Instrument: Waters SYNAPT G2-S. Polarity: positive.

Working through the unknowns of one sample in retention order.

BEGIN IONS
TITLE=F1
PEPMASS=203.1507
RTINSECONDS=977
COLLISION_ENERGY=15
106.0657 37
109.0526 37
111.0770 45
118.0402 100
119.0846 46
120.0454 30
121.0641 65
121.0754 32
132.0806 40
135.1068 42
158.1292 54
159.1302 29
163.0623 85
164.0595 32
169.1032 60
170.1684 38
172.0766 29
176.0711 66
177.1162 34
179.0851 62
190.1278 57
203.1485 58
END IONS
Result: Neutral losses: CH3NO to 158.1292. Fragments with one fitting formula: 158.1292 C7H16N3O+. No formula scored well. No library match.

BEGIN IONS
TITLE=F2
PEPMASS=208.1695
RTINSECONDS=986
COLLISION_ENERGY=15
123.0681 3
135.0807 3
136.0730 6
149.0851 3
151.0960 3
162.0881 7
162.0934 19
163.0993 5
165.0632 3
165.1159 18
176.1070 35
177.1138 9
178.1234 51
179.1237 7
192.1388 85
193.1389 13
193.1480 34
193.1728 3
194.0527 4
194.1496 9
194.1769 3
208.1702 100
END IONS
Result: Ion formula probably C13H22NO+. Another ion of the same compound would help confirm this.
Peaks:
- 165.1159: C10H15NO+•
- 178.1234: C11H16NO+ loss of C2H6
- 192.1388: C12H18NO+ loss of CH4
- 208.1702: C13H22NO+ (precursor)

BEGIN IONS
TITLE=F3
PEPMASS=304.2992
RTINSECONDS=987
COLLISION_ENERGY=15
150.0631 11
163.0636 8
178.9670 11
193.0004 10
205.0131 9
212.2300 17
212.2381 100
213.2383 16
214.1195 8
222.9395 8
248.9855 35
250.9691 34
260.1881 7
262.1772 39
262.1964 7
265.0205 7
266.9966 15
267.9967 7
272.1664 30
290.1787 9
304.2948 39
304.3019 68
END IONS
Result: Tentatively Benzododecinium, CCCCCCCCCCCC[N+](C)(C)Cc1ccccc1 or a related isomer (C21H38N, [M]+). Some main peaks are unassigned, so the spectrum may be mixed.

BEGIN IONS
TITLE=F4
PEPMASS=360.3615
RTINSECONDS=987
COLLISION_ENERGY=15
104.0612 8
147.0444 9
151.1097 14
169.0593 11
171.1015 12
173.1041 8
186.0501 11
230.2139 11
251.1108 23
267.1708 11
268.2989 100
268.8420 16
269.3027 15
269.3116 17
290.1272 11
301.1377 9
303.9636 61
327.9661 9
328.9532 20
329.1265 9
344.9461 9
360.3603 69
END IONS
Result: Ion formula probably C25H46N+. Some main peaks are unassigned, so the spectrum may be mixed.

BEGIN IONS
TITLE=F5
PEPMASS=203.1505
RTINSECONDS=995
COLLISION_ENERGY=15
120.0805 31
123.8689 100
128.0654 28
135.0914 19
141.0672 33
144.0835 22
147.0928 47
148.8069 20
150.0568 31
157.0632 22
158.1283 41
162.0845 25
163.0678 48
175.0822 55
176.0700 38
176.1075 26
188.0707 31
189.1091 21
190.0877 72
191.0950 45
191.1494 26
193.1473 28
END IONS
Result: No formula scored well. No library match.

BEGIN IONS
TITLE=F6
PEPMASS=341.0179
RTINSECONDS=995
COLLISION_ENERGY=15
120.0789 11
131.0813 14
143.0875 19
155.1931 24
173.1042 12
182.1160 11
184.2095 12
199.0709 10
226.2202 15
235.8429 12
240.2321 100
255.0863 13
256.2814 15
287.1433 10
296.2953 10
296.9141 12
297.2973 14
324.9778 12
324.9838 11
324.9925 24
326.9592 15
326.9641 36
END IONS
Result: Fragments with one fitting formula: 131.0813 C5H11N2O2+. No formula scored well. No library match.

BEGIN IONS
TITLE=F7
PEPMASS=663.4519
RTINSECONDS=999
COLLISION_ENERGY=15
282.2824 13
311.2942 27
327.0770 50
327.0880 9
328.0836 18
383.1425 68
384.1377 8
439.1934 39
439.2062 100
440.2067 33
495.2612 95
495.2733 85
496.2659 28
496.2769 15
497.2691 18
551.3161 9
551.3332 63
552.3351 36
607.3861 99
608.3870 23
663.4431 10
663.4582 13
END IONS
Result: Ion formula C42H64O4P+; adduct and structure open. A better scan would help confirm this.

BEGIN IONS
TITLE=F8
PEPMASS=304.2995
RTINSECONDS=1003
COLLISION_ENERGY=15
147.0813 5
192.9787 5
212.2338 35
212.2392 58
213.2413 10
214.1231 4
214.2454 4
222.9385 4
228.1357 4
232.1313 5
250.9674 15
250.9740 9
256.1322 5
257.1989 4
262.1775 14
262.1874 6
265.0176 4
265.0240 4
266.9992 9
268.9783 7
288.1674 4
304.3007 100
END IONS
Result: Ion formula probably C21H38N+.

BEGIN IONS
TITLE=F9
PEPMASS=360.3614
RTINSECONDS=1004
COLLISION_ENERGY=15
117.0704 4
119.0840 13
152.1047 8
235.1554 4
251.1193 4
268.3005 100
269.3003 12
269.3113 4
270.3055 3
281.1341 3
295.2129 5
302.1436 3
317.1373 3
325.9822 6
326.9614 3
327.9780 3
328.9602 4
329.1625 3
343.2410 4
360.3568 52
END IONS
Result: Tentatively Cetalkonium, CCCCCCCCCCCCCCCC[N+](C)(C)Cc1ccccc1 or a related isomer (C25H46N, [M]+).
Possible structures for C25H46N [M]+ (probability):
- Cetalkonium, CCCCCCCCCCCCCCCC[N+](C)(C)Cc1ccccc1: 58%
- benzyl-dodecyl-dipropylazanium, CCCCCCCCCCCC[N+](CCC)(CCC)Cc1ccccc1: 4%
- benzyl-diethyl-tetradecylazanium, CCCCCCCCCCCCCC[N+](CC)(CC)Cc1ccccc1: 3%
- something else: 35%
Peaks:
- 117.0704: C9H9+
- 268.3005: C18H38N+ loss of C7H8

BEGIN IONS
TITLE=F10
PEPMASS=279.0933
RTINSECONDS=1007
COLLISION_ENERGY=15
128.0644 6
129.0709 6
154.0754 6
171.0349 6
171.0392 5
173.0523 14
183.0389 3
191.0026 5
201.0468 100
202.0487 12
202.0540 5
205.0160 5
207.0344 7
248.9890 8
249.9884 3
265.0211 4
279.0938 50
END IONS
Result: Tentatively Triphenylphosphine oxide, O=P(c1ccccc1)(c1ccccc1)c1ccccc1 (C18H15OP, [M+H]+). Class: Benzene and substituted derivatives. A better scan would help confirm this.
Possible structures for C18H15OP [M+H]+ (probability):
- Triphenylphosphine oxide, O=P(c1ccccc1)(c1ccccc1)c1ccccc1: 58%
- something else: 42%
Peaks:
- 201.0468: C12H10OP+ loss of C6H6
- 279.0938: C18H16OP+ (precursor)

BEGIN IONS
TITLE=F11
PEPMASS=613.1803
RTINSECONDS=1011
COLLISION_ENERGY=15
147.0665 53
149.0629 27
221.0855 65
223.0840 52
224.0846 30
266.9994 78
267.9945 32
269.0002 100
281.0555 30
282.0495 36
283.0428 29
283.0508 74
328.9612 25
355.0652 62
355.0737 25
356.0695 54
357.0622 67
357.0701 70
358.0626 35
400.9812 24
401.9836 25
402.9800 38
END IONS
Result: Tentative formulas, best first: C25H33N4O12S+ 0.09. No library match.

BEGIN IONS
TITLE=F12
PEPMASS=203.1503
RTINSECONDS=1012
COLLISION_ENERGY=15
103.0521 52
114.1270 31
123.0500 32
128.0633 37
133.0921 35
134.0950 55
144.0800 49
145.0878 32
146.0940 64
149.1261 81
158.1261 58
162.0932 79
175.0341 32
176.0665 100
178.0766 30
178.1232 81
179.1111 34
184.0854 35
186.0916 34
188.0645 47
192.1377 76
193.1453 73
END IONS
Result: No formula scored well. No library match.

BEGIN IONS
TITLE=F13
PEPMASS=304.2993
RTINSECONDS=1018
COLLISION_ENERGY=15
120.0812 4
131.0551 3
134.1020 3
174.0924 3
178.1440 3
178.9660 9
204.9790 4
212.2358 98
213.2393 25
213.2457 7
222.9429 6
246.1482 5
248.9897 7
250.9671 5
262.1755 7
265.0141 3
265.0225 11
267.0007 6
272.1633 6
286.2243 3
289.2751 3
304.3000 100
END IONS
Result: Ion formula C21H38N+; adduct and structure open. A better scan would help confirm this.

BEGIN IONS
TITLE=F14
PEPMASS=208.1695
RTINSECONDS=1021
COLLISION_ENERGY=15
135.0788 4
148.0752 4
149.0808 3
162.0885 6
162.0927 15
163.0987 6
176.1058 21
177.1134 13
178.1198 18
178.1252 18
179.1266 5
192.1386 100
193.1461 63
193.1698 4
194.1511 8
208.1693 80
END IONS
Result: Ion formula probably C13H22NO+. Another ion of the same compound would help confirm this.
Peaks:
- 192.1386: C12H18NO+ loss of CH4
- 193.1461: C12H19NO+•
- 208.1693: C13H22NO+ (precursor)

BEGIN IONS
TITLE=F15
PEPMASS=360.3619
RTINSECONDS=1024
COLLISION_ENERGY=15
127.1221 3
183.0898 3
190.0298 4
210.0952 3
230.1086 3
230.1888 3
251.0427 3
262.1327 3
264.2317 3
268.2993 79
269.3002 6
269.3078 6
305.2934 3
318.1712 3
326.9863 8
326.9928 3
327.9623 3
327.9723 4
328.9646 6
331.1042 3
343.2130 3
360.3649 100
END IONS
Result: Tentatively Cetalkonium, CCCCCCCCCCCCCCCC[N+](C)(C)Cc1ccccc1 or a related isomer (C25H46N, [M]+).
Possible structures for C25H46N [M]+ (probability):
- Cetalkonium, CCCCCCCCCCCCCCCC[N+](C)(C)Cc1ccccc1: 58%
- something else: 42%
Peaks:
- 268.2993: C18H38N+ loss of C7H8
- 360.3649: C25H46N+ (precursor)

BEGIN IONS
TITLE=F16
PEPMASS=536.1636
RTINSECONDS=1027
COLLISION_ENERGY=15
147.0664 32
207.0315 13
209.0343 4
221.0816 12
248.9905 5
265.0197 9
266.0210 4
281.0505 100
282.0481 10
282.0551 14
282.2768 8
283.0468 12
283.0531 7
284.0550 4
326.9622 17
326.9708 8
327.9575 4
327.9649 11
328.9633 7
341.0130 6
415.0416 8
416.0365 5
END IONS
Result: Likely siloxane background ion.

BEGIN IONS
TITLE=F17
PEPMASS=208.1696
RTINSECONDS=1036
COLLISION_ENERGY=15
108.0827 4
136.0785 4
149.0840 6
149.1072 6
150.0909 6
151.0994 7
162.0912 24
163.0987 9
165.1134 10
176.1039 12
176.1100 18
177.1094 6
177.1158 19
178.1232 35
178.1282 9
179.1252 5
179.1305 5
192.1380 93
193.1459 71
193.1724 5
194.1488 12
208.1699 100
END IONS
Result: Ion formula probably C13H22NO+.
Possible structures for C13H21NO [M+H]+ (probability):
- CC(C)(C)c1ccc(O)c(C(C)(C)C)n1 (in silico): 13%
- something else: 87%
Peaks:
- 150.0909: C9H12NO+ loss of C4H10
- 178.1232: C11H16NO+ loss of C2H6
- 192.1380: C12H18NO+ loss of CH4
- 193.1459: C12H19NO+•
- 208.1699: C13H22NO+ (precursor)

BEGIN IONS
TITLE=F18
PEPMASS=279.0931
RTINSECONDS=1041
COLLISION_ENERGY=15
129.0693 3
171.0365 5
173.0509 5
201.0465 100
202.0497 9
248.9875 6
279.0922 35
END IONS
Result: Tentatively Triphenylphosphine oxide, O=P(c1ccccc1)(c1ccccc1)c1ccccc1 (C18H15OP, [M+H]+). A better scan would help confirm this.
Possible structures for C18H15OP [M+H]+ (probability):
- Triphenylphosphine oxide, O=P(c1ccccc1)(c1ccccc1)c1ccccc1: 54%
- something else: 46%
Peaks:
- 201.0465: C12H10OP+ loss of C6H6
- 279.0922: C18H16OP+ (precursor)

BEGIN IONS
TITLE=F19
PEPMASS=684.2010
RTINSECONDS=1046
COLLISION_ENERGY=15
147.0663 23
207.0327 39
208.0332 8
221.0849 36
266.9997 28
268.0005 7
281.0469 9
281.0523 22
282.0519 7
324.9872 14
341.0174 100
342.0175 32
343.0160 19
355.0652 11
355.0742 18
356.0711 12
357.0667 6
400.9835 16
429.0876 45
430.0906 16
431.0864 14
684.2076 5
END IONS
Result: Likely siloxane background ion.

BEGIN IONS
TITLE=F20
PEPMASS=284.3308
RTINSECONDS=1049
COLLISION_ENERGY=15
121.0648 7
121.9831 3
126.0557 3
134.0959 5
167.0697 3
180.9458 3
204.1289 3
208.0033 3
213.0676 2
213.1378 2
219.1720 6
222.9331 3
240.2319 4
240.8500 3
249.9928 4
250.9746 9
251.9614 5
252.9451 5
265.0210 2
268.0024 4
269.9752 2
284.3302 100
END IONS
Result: No formula scored well. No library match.

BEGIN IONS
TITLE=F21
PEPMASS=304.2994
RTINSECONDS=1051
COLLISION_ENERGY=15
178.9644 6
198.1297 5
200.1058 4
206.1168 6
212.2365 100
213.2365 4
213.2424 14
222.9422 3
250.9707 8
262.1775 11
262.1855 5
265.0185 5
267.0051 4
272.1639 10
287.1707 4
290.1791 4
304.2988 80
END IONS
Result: Ion formula C21H38N+; adduct and structure open. A better scan would help confirm this.

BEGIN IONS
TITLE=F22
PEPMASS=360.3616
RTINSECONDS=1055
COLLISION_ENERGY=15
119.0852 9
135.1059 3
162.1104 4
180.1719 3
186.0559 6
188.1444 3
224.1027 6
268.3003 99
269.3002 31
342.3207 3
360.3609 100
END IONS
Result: Neutral losses: C3H9NO2 to 269.3002. Fragments with one fitting formula: 119.0852 C9H11+. No formula scored well. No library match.
